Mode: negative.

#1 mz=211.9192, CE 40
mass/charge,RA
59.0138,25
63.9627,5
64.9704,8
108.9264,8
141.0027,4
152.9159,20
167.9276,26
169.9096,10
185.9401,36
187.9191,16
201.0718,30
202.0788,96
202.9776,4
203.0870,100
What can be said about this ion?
Reads as inorganic or metal-containing ion. The spectrum may be mixed. Retention 1.9 min.

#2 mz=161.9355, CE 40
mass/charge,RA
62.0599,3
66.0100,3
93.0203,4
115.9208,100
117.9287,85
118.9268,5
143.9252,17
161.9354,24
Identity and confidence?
Reads as inorganic or metal-containing ion. The spectrum may be mixed. Retention 1.9 min.

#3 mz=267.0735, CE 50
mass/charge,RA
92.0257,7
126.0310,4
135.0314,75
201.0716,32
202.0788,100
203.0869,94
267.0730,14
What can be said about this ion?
Neutral losses: C5H8O4 to 135.0314. Retention 1.9 min.

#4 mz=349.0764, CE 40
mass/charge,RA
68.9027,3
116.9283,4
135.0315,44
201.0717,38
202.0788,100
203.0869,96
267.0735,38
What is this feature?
Formula candidates: C18H13N4O2S- (56% of fragment height). Retention 2.0 min.

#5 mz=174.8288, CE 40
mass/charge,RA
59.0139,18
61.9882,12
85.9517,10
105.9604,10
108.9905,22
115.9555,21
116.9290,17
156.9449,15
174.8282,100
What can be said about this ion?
Reads as inorganic or metal-containing ion. The spectrum may be mixed. Retention 2.0 min.

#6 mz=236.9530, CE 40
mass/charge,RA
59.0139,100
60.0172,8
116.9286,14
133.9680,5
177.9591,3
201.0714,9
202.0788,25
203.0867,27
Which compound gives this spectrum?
Formula candidates: C6H5O6S2- (35% of fragment height). The spectrum may be mixed. Retention 2.0 min.

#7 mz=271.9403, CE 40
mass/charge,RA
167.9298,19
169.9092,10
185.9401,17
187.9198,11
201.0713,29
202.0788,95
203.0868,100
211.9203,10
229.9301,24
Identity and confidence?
Neutral losses: C2H2O to 229.9301, C2H4O2 to 211.9203, C3H2O3 to 185.9401. Retention 2.0 min.

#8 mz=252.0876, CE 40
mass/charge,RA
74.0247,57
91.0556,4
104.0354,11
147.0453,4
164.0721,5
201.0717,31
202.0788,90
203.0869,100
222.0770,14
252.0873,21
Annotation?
Likely formula C12H15NO5 ([M-H]-, ion C12H14NO5-). Some main peaks are unassigned, so the spectrum may be mixed. Retention 2.0 min.

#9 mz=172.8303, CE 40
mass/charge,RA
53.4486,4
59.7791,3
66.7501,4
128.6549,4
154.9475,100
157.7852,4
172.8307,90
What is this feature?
Reads as inorganic or metal-containing ion. This scan alone may not settle the call. Retention 2.1 min.

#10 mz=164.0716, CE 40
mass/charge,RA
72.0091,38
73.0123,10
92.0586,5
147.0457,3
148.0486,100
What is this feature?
Ion formula C9H10NO2-; adduct and structure open. Some main peaks are unassigned, so the spectrum may be mixed. Retention 2.1 min.

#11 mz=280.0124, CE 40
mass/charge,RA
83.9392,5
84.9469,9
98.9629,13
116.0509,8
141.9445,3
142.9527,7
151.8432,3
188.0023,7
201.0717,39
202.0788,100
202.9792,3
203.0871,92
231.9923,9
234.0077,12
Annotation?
Neutral losses: CH2O2 to 234.0077. Retention 2.1 min.

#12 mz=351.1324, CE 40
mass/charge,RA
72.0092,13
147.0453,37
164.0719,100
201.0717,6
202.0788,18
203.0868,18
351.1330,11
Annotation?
Formula candidates: C18H18F3N2O2- (100% of fragment height). Top candidate: [M-H]- of C18H19F3N2O2. Under C18H18F3N2O2-: peaks explained: 164.0719 C9H10NO2-, 147.0453 C9H7O2-, 72.0092 C2H2NO2-. Retention 2.1 min.

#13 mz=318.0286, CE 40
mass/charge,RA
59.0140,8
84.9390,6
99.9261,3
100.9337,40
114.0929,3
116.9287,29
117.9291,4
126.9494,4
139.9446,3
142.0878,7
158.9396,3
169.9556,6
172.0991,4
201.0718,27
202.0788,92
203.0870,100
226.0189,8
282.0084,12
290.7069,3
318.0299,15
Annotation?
Neutral losses: 2 H2O to 282.0084. Retention 2.1 min.

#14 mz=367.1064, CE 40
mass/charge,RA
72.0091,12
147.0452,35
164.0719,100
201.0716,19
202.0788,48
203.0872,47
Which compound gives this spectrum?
Formula candidates: C16H20N2O6P- (94% of fragment height). Top candidate: [M-H]- of C16H21N2O6P. Under C16H20N2O6P-: fragment formulas: 164.0719 C9H10NO2-, 147.0452 C9H7O2-, 72.0091 C2H2NO2-. Retention 2.1 min.

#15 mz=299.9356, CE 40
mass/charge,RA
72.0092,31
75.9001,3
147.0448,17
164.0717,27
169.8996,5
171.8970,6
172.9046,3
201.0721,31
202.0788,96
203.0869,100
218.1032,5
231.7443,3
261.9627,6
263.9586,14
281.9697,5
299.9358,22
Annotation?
Neutral losses: HCl to 263.9586. Retention 2.1 min.

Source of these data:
Instrument: Thermo Orbitrap Exploris 120
Run type: pooled QC
Sample: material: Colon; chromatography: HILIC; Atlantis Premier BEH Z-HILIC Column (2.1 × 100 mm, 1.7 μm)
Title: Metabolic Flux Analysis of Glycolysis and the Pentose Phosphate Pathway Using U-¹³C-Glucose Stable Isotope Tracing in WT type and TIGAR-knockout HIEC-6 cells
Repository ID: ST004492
